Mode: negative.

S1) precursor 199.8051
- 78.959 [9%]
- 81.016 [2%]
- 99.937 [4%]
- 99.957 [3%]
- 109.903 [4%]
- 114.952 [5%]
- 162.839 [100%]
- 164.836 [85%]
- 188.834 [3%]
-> Reads as inorganic or metal-containing ion. Eluted at 104 s. CE 35.

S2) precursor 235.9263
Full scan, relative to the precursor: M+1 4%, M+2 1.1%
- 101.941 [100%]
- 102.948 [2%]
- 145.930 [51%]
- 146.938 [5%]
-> Reads as inorganic or metal-containing ion. Eluted at 108 s. CE 20.

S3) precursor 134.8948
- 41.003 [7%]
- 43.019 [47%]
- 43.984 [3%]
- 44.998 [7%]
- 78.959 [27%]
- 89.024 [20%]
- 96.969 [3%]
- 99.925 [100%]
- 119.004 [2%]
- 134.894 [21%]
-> Reads as inorganic or metal-containing ion. This scan alone may not settle the call. Eluted at 108 s. CE 45.

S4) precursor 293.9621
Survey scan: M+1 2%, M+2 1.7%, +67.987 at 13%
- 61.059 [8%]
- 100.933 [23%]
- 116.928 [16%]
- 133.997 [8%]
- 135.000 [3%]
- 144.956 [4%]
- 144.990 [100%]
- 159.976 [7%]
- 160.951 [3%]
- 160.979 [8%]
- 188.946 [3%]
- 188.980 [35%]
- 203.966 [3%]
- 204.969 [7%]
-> Reads as inorganic or metal-containing ion. Eluted at 109 s. CE 20.

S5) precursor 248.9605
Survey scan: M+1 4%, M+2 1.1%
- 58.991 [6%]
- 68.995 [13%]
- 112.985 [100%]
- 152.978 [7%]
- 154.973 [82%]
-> Reads as inorganic or metal-containing ion. Eluted at 110 s. CE 20.

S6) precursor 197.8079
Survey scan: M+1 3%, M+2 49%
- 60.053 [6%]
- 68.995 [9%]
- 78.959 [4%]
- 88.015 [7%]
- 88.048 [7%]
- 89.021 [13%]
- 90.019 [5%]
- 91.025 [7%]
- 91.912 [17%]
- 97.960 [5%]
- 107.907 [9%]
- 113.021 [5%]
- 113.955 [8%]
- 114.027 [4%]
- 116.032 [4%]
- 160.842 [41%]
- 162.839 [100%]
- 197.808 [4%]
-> Reads as inorganic or metal-containing ion. This scan alone may not settle the call. Eluted at 110 s. CE 35.

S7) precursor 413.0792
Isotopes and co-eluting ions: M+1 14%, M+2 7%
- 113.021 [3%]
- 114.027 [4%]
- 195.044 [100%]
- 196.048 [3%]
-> No confident match or formula. Eluted at 111 s. CE 20.

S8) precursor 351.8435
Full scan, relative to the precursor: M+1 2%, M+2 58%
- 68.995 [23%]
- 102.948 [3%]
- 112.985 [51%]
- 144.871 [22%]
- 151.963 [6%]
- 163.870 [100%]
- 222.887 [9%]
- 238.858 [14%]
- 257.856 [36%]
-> Reads as inorganic or metal-containing ion. Eluted at 112 s. CE 35.

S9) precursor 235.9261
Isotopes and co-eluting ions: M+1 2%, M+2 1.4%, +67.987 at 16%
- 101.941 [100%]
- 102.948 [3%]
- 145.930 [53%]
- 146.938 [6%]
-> Reads as inorganic or metal-containing ion. Eluted at 113 s. CE 20.

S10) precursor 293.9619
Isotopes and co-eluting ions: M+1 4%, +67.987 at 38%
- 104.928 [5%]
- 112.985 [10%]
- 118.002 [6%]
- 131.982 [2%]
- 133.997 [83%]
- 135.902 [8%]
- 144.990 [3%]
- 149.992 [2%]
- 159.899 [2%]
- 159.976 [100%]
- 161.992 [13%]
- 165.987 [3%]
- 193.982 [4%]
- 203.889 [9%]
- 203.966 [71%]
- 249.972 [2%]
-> Reads as inorganic or metal-containing ion. Eluted at 114 s. CE 20.

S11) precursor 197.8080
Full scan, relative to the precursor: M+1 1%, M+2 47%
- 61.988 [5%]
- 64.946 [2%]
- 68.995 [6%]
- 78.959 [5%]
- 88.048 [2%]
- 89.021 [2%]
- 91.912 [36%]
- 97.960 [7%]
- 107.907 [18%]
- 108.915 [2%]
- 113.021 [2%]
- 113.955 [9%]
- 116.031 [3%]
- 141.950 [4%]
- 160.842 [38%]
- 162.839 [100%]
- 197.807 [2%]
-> Reads as inorganic or metal-containing ion. Eluted at 115 s. CE 35.

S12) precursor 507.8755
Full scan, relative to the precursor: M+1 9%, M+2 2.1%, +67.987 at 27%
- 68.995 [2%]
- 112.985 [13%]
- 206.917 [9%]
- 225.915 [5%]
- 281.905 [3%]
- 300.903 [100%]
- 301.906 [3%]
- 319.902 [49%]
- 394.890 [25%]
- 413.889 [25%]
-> Reads as inorganic or metal-containing ion. Eluted at 117 s. CE 35.

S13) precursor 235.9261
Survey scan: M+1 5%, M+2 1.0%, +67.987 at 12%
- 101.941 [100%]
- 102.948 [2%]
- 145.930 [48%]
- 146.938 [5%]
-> Reads as inorganic or metal-containing ion. Eluted at 118 s. CE 20.

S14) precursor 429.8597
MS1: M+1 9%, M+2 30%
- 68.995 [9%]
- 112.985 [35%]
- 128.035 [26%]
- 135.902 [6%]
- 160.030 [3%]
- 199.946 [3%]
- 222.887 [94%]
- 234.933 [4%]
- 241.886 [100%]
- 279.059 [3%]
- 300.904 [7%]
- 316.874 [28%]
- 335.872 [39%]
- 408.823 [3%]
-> Reads as inorganic or metal-containing ion. Eluted at 118 s. CE 35.

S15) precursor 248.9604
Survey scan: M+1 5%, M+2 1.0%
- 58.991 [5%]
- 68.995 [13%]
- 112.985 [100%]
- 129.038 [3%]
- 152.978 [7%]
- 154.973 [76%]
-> Reads as inorganic or metal-containing ion. Eluted at 119 s. CE 20.

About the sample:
Source: Homo sapiens
MS platform: Thermo Orbitrap Fusion Lumos Tribrid
Preparation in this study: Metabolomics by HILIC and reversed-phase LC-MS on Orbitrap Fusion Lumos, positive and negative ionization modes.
Material: CAR-T cells
Health: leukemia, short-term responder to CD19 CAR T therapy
Treatment: rapamycin (mTOR inhibitor)
Method: reversed-phase negative mode
Data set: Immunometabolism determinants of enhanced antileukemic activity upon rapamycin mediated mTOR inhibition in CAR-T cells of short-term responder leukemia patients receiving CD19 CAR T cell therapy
